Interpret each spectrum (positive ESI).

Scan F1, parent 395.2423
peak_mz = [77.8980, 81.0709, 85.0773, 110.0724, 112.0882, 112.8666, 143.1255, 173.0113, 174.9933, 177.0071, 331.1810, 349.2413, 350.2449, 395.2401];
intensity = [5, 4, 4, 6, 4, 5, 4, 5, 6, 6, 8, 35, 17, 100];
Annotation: Best ion formula, uncertain: C20H36NaO6+. A better scan would help confirm this. tR 6.7 min.

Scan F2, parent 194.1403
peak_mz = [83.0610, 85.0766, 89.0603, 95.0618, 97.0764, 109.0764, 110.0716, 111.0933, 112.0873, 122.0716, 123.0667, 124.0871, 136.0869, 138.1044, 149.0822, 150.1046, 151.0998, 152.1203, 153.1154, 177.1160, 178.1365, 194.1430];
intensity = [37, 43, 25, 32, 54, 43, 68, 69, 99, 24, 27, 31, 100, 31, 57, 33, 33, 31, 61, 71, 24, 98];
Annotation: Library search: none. No confident formula. Neutral losses: C2H7N to 149.0822. Fragments with one fitting formula: 136.0869 C7H10N3+, 124.0871 C6H10N3+, 122.0716 C6H8N3+, 112.0873 C5H10N3+, 110.0716 C5H8N3+, 109.0764 C6H9N2+, 97.0764 C5H9N2+, 89.0603 C4H9O2+, 85.0766 C4H9N2+, 83.0610 C4H7N2+. Possible markers: 110.0716 (histidine immonium), 89.0603 (polyethylene glycol unit). tR 6.7 min.

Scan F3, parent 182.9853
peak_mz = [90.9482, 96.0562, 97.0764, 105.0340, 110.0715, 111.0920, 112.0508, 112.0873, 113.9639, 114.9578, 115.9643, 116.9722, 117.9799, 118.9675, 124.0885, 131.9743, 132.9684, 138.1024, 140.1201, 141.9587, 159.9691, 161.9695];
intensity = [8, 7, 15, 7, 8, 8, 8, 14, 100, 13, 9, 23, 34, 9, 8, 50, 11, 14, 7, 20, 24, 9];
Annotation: Likely inorganic or metal-containing ion. tR 6.7 min.

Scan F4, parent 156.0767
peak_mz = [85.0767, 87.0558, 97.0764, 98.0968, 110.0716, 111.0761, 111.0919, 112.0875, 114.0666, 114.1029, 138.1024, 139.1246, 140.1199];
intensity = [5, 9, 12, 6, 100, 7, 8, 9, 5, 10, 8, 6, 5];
assignment = ["C4H9N2+", "C3H7N2O+", "C5H9N2+", "", "C5H8N3+", "", "", "C5H10N3+", "C4H8N3O+", "", "", "", ""]
Annotation: [M+H]+ of C6H9N3O2; best candidate, uncertain: histidine, NC(Cc1c[nH]cn1)C(=O)O. tR 6.8 min.
Chance of each structure for C6H9N3O2 [M+H]+: histidine, NC(Cc1c[nH]cn1)C(=O)O: 0.54; something else: 0.46

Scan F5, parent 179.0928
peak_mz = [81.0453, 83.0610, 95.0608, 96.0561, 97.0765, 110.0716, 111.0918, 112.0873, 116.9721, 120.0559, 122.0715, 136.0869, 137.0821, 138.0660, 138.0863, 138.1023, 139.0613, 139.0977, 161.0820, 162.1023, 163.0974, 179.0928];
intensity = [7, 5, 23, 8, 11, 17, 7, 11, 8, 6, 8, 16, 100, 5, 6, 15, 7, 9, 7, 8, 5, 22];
assignment = ["C4H5N2+", "C4H7N2+", "C5H7N2+", "C4H6N3+", "C5H9N2+", "C5H8N3+", "C6H11N2+", "C5H10N3+", "", "C6H6N3+", "C6H8N3+", "C7H10N3+", "C6H9N4+", "C6H8N3O+", "", "", "C5H7N4O+", "", "C8H9N4+", "", "", "precursor"]
Annotation: C8H11N4O+; most likely C8H10N4O as [M+H]+. No structure assigned. tR 6.8 min.

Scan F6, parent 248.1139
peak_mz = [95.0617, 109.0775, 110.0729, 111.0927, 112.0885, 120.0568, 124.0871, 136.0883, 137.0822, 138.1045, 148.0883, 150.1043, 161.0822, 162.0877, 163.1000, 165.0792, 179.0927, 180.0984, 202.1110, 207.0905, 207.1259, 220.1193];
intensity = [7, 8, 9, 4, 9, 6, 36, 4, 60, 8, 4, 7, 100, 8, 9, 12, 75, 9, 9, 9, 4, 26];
assignment = ["", "", "", "C6H11N2+", "", "C6H6N3+", "C6H10N3+", "C7H10N3+", "C6H9N4+", "", "", "", "C8H9N4+", "", "", "C9H11NO2+•", "C8H11N4O+", "", "", "", "", "C10H14N5O+"]
Annotation: Best ion formula, uncertain: C11H14N5O2+. tR 6.8 min.

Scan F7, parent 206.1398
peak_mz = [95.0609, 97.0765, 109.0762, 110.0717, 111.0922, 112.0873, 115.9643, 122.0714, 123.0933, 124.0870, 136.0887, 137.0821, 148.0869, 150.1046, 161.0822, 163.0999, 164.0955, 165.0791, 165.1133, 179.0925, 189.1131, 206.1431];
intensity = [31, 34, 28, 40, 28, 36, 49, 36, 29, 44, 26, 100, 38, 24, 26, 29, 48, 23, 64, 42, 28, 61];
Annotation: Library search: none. No confident formula. Neutral losses: NH3 to 189.1131, C2H7N to 161.0822. Fragments with one fitting formula: 148.0869 C8H10N3+, 124.0870 C6H10N3+, 122.0714 C6H8N3+, 112.0873 C5H10N3+, 111.0922 C6H11N2+, 110.0717 C5H8N3+, 109.0762 C6H9N2+, 97.0765 C5H9N2+, 95.0609 C5H7N2+. Possible markers: 110.0717 (histidine immonium). tR 6.8 min.

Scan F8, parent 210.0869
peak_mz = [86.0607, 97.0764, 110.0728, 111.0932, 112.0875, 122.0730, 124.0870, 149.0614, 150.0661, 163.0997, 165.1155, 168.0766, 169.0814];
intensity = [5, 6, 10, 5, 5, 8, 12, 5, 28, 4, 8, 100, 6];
assignment = ["C4H8NO+", "C5H9N2+", "", "", "C5H10N3+", "", "C6H10N3+", "", "C7H8N3O+", "", "", "C7H10N3O2+", ""]
Annotation: Best ion formula, uncertain: C9H12N3O3+. tR 6.8 min.

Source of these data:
Listed for the study as a whole: Homo sapiens, environmental samples
Acquired on: Orbitrap (Q-Exactive)
Preparation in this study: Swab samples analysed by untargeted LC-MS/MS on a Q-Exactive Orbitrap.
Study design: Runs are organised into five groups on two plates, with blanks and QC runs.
Sample metadata: material: swab
Repository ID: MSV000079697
